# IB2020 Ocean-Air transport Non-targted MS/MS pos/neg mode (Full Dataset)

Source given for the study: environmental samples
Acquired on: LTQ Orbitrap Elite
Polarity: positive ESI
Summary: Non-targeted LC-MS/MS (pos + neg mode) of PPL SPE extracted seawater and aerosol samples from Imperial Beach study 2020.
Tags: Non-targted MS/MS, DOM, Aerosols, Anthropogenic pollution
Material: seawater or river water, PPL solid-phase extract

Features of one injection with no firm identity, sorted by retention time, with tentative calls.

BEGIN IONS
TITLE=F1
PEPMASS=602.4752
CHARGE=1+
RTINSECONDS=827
68.0357 10
69.8997 10
80.0768 10
158.1890 10 C10H24N+
181.2096 13
275.1948 10
348.2118 15 C18H31NNaO4+
348.2489 208 C19H35NNaO3+
362.2658 121
418.0518 10
602.4729 999 C35H65NNaO5+ precursor
END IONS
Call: Tentative composition C35H65NNaO5+. (p = 0.54).
Chance of each structure for C35H65NO5 [M+Na]+: COC(=O)CNC(=O)CC(CCCCCCCCCCCC(C)C)OC(=O)CCC=CCCCCCCCC(C)C (0.22); something else (0.78)

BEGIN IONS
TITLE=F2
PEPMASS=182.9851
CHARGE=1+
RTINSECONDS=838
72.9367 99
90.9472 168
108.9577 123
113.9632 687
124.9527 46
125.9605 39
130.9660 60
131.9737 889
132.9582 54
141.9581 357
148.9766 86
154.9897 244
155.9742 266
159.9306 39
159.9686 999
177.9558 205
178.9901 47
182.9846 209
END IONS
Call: Likely inorganic or metal-containing ion. (p = 0.80)

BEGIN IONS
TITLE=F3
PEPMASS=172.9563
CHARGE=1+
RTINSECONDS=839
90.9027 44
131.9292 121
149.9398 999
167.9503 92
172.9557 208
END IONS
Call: Likely inorganic or metal-containing ion. (p = 0.80)
